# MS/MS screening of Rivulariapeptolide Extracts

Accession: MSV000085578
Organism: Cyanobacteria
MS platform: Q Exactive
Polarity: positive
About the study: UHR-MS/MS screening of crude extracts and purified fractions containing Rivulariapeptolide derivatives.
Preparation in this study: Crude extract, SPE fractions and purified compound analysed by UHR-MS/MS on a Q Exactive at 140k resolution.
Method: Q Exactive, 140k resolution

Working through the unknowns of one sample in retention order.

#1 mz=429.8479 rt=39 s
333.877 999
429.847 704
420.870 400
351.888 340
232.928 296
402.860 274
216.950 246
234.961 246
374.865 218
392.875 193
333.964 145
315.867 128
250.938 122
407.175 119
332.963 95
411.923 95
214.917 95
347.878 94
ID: Likely inorganic or metal-containing ion. (p = 0.65)

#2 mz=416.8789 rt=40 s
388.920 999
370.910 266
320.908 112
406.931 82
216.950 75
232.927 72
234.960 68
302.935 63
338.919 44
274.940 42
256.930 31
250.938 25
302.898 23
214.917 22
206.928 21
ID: Likely inorganic or metal-containing ion. (p = 0.65)

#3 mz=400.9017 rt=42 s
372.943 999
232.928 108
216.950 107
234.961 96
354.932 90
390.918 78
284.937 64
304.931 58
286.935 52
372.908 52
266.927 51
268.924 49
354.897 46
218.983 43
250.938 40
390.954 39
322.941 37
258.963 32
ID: Likely inorganic or metal-containing ion. (p = 0.65)

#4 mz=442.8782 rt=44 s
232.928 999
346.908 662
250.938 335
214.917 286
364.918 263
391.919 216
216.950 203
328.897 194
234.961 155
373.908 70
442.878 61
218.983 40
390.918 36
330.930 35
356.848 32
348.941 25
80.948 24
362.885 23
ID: Likely inorganic or metal-containing ion. (p = 0.80)

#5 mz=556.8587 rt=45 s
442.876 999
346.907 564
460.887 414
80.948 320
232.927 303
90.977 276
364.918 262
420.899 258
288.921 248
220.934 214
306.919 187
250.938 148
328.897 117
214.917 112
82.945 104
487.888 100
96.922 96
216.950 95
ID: Likely inorganic or metal-containing ion. (p = 0.65)

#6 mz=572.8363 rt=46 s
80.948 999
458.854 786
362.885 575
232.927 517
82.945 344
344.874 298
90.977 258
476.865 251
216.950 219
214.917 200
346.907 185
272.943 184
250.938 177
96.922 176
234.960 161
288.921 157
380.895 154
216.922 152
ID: Likely inorganic or metal-containing ion. (p = 0.65)

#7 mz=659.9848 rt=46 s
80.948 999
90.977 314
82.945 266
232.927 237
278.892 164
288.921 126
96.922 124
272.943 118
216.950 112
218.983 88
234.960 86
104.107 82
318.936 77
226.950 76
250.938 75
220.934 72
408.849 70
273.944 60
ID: Likely inorganic or metal-containing ion. (p = 0.65)

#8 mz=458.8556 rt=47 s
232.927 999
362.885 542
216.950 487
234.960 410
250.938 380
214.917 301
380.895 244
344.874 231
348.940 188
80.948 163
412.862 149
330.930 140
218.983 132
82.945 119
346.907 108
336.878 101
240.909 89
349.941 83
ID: Likely inorganic or metal-containing ion. (p = 0.65)

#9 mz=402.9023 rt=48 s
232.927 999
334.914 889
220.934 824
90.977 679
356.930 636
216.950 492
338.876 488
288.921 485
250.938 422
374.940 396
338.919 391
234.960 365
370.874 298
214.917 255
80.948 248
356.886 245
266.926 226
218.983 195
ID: Likely inorganic or metal-containing ion. (p = 0.65)

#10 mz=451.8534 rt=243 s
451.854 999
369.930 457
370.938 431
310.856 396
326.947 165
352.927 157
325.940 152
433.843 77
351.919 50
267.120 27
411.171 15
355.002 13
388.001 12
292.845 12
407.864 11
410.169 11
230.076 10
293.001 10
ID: Likely inorganic or metal-containing ion. (p = 0.65)

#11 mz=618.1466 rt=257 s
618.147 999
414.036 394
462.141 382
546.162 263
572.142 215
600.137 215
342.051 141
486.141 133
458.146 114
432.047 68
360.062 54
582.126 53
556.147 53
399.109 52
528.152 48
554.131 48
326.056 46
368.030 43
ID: Mass differences fit H2O to 600.137, 2 H2O to 582.126, CH2O2 to 572.142, CH2O2 + H2O to 554.131. Formula candidates: C20H34N3O15P2+ 0.29.

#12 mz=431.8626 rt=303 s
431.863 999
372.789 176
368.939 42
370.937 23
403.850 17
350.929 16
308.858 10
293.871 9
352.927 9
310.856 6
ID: Likely inorganic or metal-containing ion. (p = 0.80)

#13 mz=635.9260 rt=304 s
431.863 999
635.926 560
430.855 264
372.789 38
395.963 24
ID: Likely inorganic or metal-containing ion. (p = 0.80)

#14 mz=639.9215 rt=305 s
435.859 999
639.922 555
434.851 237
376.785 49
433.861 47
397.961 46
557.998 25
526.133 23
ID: Likely inorganic or metal-containing ion. (p = 0.65)

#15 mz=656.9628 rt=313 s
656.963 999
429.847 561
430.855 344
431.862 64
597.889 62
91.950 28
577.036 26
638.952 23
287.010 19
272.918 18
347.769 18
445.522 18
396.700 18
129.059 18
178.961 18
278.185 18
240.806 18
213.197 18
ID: Likely inorganic or metal-containing ion. (p = 0.80)

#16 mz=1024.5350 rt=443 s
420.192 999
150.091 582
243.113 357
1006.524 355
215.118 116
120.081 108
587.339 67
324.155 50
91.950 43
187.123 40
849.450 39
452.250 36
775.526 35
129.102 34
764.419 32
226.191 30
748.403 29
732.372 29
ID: Mass differences fit H2O to 1006.524. By mass alone: 150.091 C9H12NO+, 120.081 C8H10N+.

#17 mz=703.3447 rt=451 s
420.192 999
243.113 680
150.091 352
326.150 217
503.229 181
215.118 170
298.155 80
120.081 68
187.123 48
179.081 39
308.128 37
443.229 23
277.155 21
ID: Formula candidates: C40H46F3N4O4+ 0.84. The first would be C40H45F3N4O4 as [M+H]+. If C40H46F3N4O4+: fragments: 420.192 C24H26N3O4+, 326.150 C18H20N3O3+, 298.155 C17H20N3O2+, 243.113 C14H15N2O2+, 215.118 C13H15N2O+, 187.123 C12H15N2+, 150.091 C9H12NO+, 120.081 C8H10N+.

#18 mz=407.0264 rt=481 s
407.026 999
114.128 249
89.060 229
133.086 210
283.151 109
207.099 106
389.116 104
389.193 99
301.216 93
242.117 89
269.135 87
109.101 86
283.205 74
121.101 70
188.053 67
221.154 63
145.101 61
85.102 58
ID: By mass alone: 145.101 C11H13+, 133.086 C6H13O3+, 121.101 C9H13+, 114.128 C7H16N+, 109.101 C8H13+, 89.060 C4H9O2+. Often a marker: 133.086 (polyethylene glycol unit), 89.060 (polyethylene glycol unit); isomers are possible.

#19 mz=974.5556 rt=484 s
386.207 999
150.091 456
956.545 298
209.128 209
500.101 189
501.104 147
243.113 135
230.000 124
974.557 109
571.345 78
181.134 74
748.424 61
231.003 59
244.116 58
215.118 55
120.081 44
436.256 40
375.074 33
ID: Mass differences fit H2O to 956.545. By mass alone: 150.091 C9H12NO+.

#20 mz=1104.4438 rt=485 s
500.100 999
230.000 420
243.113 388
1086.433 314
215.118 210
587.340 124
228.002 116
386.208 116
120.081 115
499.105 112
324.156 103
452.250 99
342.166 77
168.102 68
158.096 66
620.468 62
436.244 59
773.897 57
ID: Mass differences fit H2O to 1086.433. By mass alone: 168.102 C9H14NO2+, 158.096 C11H12N+, 120.081 C8H10N+.

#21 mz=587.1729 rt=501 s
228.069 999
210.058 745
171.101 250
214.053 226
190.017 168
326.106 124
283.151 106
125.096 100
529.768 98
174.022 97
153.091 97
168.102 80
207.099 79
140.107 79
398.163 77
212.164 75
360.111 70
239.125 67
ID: By mass alone: 171.101 C9H15O3+, 140.107 C8H14NO+, 125.096 C8H13O+. Formula candidates: C25H35N2O10S2+ 0.21.

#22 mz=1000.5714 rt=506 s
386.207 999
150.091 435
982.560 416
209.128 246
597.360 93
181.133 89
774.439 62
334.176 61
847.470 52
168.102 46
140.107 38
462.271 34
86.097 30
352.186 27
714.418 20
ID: Mass differences fit H2O to 982.560. By mass alone: 150.091 C9H12NO+.

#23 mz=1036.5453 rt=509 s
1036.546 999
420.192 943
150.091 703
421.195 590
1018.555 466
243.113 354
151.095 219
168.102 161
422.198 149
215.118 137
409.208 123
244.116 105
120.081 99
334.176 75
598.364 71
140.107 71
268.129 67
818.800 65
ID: By mass alone: 168.102 C9H14NO2+, 150.091 C9H12NO+, 140.107 C8H14NO+, 120.081 C8H10N+.

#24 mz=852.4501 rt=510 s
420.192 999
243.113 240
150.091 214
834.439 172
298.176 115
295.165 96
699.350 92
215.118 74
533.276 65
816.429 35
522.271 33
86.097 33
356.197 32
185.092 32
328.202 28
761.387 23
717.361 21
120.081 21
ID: Mass differences fit H2O to 834.439. By mass alone: 150.091 C9H12NO+.

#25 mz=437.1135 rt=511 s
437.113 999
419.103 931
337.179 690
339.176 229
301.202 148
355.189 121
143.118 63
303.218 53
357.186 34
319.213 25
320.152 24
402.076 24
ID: Mass differences fit H2O to 419.103. By mass alone: 143.118 C7H15N2O+.
